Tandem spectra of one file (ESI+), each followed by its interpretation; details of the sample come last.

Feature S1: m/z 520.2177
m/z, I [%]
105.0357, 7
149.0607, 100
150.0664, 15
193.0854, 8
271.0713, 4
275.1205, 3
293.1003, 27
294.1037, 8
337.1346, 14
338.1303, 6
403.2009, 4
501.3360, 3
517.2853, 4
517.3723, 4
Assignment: Best ion formula, uncertain: C26H34NO10+. This scan alone may not settle the call. RT = 5.4 min

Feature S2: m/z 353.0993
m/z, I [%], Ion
233.0778, 100, C11H14NaO4+ (C7H4O2 lost)
234.0813, 15, 
261.2199, 4, 
353.0986, 82, precursor
Assignment: Ion C18H18NaO6+, likely [M+Na]+ of C18H18O6; structure open. Estimated probability 0.77. RT = 5.4 min.
Possible structures for C18H18O6 [M+Na]+ (probability): 19% O=C(OCCOCCOC(=O)c1ccccc1O)c1ccccc1 (in silico); 81% none of these

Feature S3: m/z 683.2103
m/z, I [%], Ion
215.0288, 8, 
233.0768, 49, C11H14NaO4+
234.0808, 6, 
282.0243, 4, 
337.1039, 20, C18H18NaO5+
338.1046, 7, 
353.0981, 100, C18H18NaO6+
354.1062, 15, C18H19NaO6+•
355.2121, 8, 
365.1333, 31, 
365.2335, 5, 
366.1392, 30, 
367.1488, 4, C29H19+
368.2171, 4, 
373.2286, 12, 
387.0691, 6, 
389.1991, 4, 
405.0823, 5, C19H17O10+
406.0857, 4, 
507.2254, 4, 
617.3917, 5, 
650.0387, 4, 
Assignment: Best ion formula, uncertain: C36H36NaO12+. This scan alone may not settle the call. Estimated probability 0.81. RT = 5.5 min

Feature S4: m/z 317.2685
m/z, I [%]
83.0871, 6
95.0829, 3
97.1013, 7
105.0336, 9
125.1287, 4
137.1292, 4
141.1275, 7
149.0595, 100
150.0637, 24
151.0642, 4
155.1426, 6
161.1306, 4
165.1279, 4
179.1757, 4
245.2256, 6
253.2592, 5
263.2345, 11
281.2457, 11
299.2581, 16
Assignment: Ion C18H37O4+, likely [M+H]+ of C18H36O4; structure open. RT = 5.5 min

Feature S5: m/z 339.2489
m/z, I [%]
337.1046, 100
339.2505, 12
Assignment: Best ion formula, uncertain: C18H36NaO4+. This scan alone may not settle the call. Much of the strong signal is not assigned to this ion. RT = 5.5 min

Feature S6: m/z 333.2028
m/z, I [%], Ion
105.0350, 7, 
149.0591, 100, C9H9O2+ (C9H21NaO2 lost)
150.0651, 9, 
191.1295, 3, 
312.0558, 3, 
331.1628, 9, 
331.1960, 6, 
333.2014, 30, precursor
Assignment: Ion C18H30NaO4+, likely [M+Na]+ of C18H30O4; structure open. Another ion of the same compound would help confirm this. Estimated probability 0.90. RT = 5.5 min

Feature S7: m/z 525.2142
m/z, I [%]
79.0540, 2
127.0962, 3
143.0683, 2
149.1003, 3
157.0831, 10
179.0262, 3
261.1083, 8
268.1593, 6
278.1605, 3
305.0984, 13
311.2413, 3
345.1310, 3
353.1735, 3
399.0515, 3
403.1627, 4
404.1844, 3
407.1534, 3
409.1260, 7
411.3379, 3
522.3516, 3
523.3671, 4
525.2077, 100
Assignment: Low-mass fragments fit 79.0540 C6H7+. Formula: undetermined. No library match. RT = 5.5 min

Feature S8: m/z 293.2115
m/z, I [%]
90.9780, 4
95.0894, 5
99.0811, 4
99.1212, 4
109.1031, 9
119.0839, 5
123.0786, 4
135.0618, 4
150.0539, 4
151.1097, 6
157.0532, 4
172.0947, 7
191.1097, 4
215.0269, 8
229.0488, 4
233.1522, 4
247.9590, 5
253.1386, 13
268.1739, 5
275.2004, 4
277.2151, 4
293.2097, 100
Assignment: Best ion formula, uncertain: C18H29O3+. RT = 5.5 min

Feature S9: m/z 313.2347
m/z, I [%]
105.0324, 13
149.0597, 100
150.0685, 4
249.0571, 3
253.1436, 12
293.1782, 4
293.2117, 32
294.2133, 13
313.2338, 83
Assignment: Composition C16H34NaO4+; not identified further. Another ion of the same compound would help confirm this. RT = 5.5 min

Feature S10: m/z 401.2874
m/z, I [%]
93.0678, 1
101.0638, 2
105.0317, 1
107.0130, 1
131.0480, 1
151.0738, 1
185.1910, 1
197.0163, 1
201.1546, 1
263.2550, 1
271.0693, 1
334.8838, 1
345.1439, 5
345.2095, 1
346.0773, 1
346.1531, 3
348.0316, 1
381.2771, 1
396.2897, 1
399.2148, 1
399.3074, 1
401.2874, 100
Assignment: Best ion formula, uncertain: C20H42NaO6+. Another ion of the same compound would help confirm this. RT = 5.6 min

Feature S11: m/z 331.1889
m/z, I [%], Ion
97.0653, 3, 
119.0483, 12, C8H7O+
121.0259, 4, 
129.0664, 3, 
135.0498, 5, 
136.0476, 5, 
149.0580, 100, C7H10NaO2+ (C11H18O2 lost)
150.0670, 9, 
163.0777, 20, 
188.9094, 4, 
209.0558, 5, 
225.0076, 3, 
233.0028, 4, 
240.2663, 3, 
242.9875, 4, 
251.0454, 3, 
257.1113, 4, 
272.9151, 4, 
311.1984, 4, 
329.2062, 6, 
331.1865, 51, precursor
Assignment: Best ion formula, uncertain: C18H28NaO4+. This scan alone may not settle the call. Estimated probability 0.81. RT = 5.6 min

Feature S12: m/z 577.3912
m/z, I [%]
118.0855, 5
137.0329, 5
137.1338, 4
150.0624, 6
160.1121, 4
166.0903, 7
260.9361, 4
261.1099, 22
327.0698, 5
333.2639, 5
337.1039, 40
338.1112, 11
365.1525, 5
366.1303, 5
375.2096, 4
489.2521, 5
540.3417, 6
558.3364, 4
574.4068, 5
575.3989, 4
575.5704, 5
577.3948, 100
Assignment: Low-mass fragments fit 160.1121 C11H14N+, 118.0855 C5H12NO2+. Formula: undetermined. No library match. RT = 5.6 min

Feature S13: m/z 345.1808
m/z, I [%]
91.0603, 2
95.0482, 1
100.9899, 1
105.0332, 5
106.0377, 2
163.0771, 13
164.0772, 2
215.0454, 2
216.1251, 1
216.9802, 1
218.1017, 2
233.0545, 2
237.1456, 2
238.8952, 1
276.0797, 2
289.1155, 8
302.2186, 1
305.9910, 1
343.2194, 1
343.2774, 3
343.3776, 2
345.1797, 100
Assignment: Best ion formula, uncertain: C19H25N2O4+. RT = 5.7 min

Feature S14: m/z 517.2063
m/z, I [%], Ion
105.0332, 8, C7H5O+
113.0605, 5, C6H9O2+
149.0599, 100, C9H9O2+
150.0628, 13, 
193.0847, 24, C11H13O3+
307.1189, 9, C16H19O6+
351.1464, 6, 
515.3309, 11, 
515.3687, 10, 
Assignment: Best ion formula, uncertain: C27H33O10+. This scan alone may not settle the call. Estimated probability 0.78. RT = 5.7 min

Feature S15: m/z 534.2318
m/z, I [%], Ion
105.0356, 9, 
106.0370, 4, 
113.0609, 4, 
149.0586, 100, C9H9O2+
150.0651, 9, 
155.0814, 5, 
193.0840, 28, 
229.1615, 6, 
261.1057, 7, 
296.7108, 4, 
307.1141, 17, 
308.1231, 6, 
331.9272, 5, 
335.2609, 5, 
355.2473, 5, 
385.1429, 4, 
417.1621, 9, 
495.2609, 5, 
531.3644, 32, 
532.3306, 8, 
532.3663, 18, 
534.2259, 5, 
Assignment: Ion C27H36NO10+, likely [M+NH4]+ of C27H32O10; structure open. Class: Benzene and substituted derivatives. This scan alone may not settle the call. Estimated probability 0.84. RT = 5.7 min.
Possible structures for C27H32O10 [M+NH4]+ (probability): 16% O=C(CCCC(=O)OCCOCCOC(=O)c1ccccc1)OCCOCCOC(=O)c1ccccc1 (in silico); 84% none of these

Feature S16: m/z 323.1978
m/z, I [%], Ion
109.0061, 4, 
136.9993, 100, C3H6O4P+ (C12H26O lost)
138.0027, 9, 
154.9849, 4, 
155.0114, 25, 
163.0764, 4, 
193.0616, 7, C7H14O4P+ (C8H18O lost)
211.0706, 30, 
222.0536, 4, 
267.1340, 26, C11H24O5P+ (C4H8 lost)
305.1419, 3, 
Assignment: Best ion formula, uncertain: C15H32O5P+. This scan alone may not settle the call. Estimated probability 0.69. RT = 5.7 min.
Possible structures for C15H31O5P [M+H]+ (probability): 16% (1-dodecoxy-1-oxopropan-2-yl)phosphonic acid, CCCCCCCCCCCCOC(=O)C(C)P(=O)(O)O; 4% butyl 3-dibutoxyphosphorylpropanoate, CCCCOC(=O)CCP(=O)(OCCCC)OCCCC; 3% (3-dodecoxy-3-oxopropyl)phosphonic acid, CCCCCCCCCCCCOC(=O)CCP(=O)(O)O; 3% butyl 3-[bis[(2-methylpropan-2-yl)oxy]phosphoryl]propanoate, CCCCOC(=O)CCP(=O)(OC(C)(C)C)OC(C)(C)C; 74% none of these

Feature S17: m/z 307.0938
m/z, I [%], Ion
81.0709, 13, 
93.0692, 6, C7H9+
95.0856, 22, C7H11+
105.0333, 18, C7H5O+
109.1015, 9, 
121.0417, 3, 
121.0991, 16, 
123.1204, 10, 
131.0737, 3, 
135.1152, 11, 
137.1322, 5, 
149.1319, 3, 
151.1017, 5, 
163.0743, 45, C10H11O2+ (C7H5NaO2 lost)
164.0776, 7, 
171.1124, 3, 
193.1622, 3, 
288.2721, 3, 
304.8391, 3, 
305.1025, 3, 
305.3024, 5, 
307.0927, 100, precursor
Assignment: [M+Na]+ of C17H16O4; best candidate, uncertain: Flavokawain b, COc1cc(O)c(C(=O)C=Cc2ccccc2)c(OC)c1. Estimated probability 0.58. RT = 5.7 min.
Possible structures for C17H16O4 [M+Na]+ (probability): 58% Flavokawain b, COc1cc(O)c(C(=O)C=Cc2ccccc2)c(OC)c1; 4% 3-(3,4-dimethoxyphenyl)-1-(4-hydroxyphenyl)prop-2-en-1-one, COc1ccc(C=CC(=O)c2ccc(O)cc2)cc1OC; 4% 3-(2,5-dimethoxyphenyl)-1-(2-hydroxyphenyl)prop-2-en-1-one, COc1ccc(OC)c(C=CC(=O)c2ccccc2O)c1; 34% none of these

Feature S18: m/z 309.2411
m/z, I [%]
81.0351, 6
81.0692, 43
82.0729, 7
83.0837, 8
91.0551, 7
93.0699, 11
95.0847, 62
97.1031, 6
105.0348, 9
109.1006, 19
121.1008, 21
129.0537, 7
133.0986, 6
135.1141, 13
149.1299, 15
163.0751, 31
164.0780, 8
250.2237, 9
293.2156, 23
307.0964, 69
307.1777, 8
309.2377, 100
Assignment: Low-mass fragments fit 121.1008 C9H13+, 109.1006 C8H13+, 95.0847 C7H11+, 93.0699 C7H9+, 81.0692 C6H9+. Formula: undetermined. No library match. RT = 5.7 min

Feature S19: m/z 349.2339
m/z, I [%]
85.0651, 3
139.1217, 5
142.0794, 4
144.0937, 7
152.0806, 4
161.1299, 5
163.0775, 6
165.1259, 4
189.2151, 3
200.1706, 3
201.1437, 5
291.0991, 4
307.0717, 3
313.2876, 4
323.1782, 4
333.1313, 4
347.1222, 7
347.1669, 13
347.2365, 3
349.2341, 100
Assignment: Composition C19H34NaO4+; not identified further. Another ion of the same compound would help confirm this. RT = 5.7 min

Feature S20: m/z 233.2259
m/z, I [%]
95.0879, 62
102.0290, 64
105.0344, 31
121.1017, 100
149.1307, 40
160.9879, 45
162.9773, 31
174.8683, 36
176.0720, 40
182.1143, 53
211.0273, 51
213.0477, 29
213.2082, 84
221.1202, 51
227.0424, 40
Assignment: Composition C17H29+; not identified further. This scan alone may not settle the call. RT = 5.7 min

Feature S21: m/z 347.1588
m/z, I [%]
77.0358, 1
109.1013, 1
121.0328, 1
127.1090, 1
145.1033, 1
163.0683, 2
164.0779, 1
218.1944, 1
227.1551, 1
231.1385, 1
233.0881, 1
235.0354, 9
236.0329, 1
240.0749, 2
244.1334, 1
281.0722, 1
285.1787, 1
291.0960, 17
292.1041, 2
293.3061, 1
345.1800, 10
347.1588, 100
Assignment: Best ion formula, uncertain: C14H29NaO6P+. RT = 5.7 min

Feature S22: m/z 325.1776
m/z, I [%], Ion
79.0550, 7, C6H7+
83.0842, 9, 
95.0822, 8, 
98.9856, 13, 
110.9872, 7, 
115.0776, 11, 
131.0501, 7, 
138.9779, 39, 
156.9394, 8, 
156.9890, 60, C2H6O6P+ (C12H24 lost)
186.0879, 7, 
212.0736, 8, 
213.0517, 100, C6H14O6P+ (C8H16 lost)
251.1281, 9, 
268.1377, 7, 
269.1154, 16, C10H22O6P+ (C4H8 lost)
285.2857, 7, 
299.2163, 12, 
302.6706, 8, 
323.1857, 8, 
323.3028, 7, 
325.1790, 18, precursor
Assignment: Ion C14H30O6P+, likely [M+H]+ of C14H29O6P; structure open. This scan alone may not settle the call. Estimated probability 0.84. RT = 5.7 min

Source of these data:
Organism: Homo sapiens
Mass spectrometer: maXis
Material: feces
Title: Danone fermentation study
Keywords: fecal, fermentation, fermented foods
